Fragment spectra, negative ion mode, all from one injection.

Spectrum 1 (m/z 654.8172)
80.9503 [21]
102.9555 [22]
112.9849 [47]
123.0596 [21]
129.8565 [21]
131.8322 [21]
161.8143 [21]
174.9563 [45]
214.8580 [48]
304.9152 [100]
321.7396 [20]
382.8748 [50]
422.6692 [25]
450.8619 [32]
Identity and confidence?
Likely inorganic or metal-containing ion. tR 0.1 min. Energy setting: 25.

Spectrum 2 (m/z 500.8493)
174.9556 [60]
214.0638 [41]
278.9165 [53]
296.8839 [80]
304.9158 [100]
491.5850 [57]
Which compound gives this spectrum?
Likely inorganic or metal-containing ion. tR 0.2 min. Energy setting: 25.

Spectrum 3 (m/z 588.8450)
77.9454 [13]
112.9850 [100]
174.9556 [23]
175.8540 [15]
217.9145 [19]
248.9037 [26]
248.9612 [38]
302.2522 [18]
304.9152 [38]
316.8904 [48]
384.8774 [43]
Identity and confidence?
Likely inorganic or metal-containing ion. The spectrum may be mixed. tR 0.3 min. Energy setting: 25.

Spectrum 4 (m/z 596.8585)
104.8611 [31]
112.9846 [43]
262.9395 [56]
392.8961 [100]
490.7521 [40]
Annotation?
Likely inorganic or metal-containing ion. tR 0.4 min. Energy setting: 25.

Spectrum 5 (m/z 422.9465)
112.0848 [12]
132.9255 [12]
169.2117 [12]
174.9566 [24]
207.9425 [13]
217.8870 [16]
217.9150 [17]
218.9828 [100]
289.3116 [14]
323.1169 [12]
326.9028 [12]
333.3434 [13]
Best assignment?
Likely inorganic or metal-containing ion. tR 0.5 min. Energy setting: 25.

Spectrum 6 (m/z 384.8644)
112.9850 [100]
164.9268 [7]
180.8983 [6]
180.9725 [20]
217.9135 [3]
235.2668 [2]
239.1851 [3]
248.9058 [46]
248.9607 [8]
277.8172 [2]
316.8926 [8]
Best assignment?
Likely inorganic or metal-containing ion. The spectrum may be mixed. tR 0.5 min. Energy setting: 25.

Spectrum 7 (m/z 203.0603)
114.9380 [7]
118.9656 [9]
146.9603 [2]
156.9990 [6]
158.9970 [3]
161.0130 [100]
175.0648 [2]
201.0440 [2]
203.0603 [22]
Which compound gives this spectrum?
Mass differences fit C3H6 to 161.0130. Formula candidates: C8H12ClN2O2-, score 0.27. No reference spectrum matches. tR 0.6 min. Energy setting: 25.

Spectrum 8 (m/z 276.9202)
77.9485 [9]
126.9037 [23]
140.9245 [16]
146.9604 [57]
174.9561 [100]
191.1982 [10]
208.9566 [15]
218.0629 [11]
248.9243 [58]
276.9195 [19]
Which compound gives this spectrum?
Likely inorganic or metal-containing ion. tR 0.7 min. Energy setting: 25.

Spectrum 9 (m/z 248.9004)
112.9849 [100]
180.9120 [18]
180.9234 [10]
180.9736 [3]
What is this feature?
Likely inorganic or metal-containing ion. The spectrum may be mixed. tR 0.7 min. Energy setting: 25.

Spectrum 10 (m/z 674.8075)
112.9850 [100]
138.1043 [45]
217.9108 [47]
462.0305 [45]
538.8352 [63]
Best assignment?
Likely inorganic or metal-containing ion. tR 0.7 min. Energy setting: 25.

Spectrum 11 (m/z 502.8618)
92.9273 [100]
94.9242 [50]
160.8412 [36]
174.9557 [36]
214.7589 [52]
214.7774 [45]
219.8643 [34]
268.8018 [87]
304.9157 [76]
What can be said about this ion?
Likely inorganic or metal-containing ion. tR 0.8 min. Energy setting: 25.

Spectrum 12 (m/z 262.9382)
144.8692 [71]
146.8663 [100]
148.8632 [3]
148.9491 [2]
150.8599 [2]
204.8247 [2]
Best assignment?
Likely inorganic or metal-containing ion. tR 0.8 min. Energy setting: 25.

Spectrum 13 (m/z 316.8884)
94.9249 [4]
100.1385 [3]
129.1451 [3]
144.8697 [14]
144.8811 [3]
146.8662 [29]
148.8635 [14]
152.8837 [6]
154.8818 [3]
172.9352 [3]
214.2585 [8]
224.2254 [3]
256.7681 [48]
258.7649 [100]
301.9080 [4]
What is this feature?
Likely inorganic or metal-containing ion. The spectrum may be mixed. tR 0.8 min. Energy setting: 25.

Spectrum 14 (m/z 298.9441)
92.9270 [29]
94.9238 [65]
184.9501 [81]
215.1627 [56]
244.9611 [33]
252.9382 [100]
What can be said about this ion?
Likely inorganic or metal-containing ion. tR 0.8 min. Energy setting: 25.

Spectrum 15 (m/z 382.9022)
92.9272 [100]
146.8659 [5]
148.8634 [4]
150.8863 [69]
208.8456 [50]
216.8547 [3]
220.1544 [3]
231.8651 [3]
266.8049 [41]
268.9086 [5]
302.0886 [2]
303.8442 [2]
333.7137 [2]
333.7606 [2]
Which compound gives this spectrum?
Likely inorganic or metal-containing ion. tR 0.8 min. Energy setting: 25.

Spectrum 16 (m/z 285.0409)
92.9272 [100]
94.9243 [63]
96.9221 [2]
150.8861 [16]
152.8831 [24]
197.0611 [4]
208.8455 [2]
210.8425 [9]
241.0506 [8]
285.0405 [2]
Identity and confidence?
Likely inorganic or metal-containing ion. May be an in-source fragment. The spectrum may be mixed. tR 0.8 min. Energy setting: 25.

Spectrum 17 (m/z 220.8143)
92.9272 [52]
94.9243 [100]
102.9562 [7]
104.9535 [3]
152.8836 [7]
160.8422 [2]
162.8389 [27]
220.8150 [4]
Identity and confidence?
Likely inorganic or metal-containing ion. tR 0.8 min. Energy setting: 25.

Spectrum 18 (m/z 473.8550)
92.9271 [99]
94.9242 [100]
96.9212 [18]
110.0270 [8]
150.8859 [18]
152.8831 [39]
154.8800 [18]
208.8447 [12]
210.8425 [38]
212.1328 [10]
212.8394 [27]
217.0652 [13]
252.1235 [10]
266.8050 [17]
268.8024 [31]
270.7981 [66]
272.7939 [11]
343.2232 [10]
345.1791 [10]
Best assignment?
Likely inorganic or metal-containing ion. tR 0.8 min. Energy setting: 25.

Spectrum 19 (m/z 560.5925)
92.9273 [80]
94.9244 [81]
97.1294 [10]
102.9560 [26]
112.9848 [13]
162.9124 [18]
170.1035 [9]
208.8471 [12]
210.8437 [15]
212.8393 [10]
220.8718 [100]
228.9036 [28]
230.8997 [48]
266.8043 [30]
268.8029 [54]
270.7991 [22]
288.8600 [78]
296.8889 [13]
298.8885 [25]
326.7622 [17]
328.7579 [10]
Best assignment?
Likely inorganic or metal-containing ion. The spectrum may be mixed. tR 0.8 min. Energy setting: 25.

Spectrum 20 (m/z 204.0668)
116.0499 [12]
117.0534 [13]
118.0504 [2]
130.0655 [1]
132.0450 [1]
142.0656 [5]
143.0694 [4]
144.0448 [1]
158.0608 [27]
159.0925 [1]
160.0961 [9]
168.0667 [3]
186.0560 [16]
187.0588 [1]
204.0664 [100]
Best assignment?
Composition C11H10NO3-; not identified further. tR 0.9 min. Energy setting: 25.

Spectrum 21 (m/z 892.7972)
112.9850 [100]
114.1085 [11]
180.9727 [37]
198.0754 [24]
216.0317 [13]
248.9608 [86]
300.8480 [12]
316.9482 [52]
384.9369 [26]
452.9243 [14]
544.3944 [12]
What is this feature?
Probably not a sample metabolite as such: salt cluster ion, C13H9O22F6Na8K2-. tR 0.9 min. Energy setting: 25.

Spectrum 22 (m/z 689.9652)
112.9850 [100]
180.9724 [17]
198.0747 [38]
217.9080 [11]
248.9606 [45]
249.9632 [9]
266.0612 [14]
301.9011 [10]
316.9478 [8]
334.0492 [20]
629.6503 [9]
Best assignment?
Likely inorganic or metal-containing ion. tR 0.9 min. Energy setting: 25.

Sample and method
Organism: Homo sapiens
Mass spectrometer: ABI Sciex 6600 TripleTOF
Sample: genotype: circLARP2 knockout; material: Cultured cells; strain: PLC/PRF/5 (PLC) hepatocellular carcinoma cell line; chromatography: HILIC; ACQUITY UPLC BEH Amide (100 x 2.1mm,1.7um)
Project: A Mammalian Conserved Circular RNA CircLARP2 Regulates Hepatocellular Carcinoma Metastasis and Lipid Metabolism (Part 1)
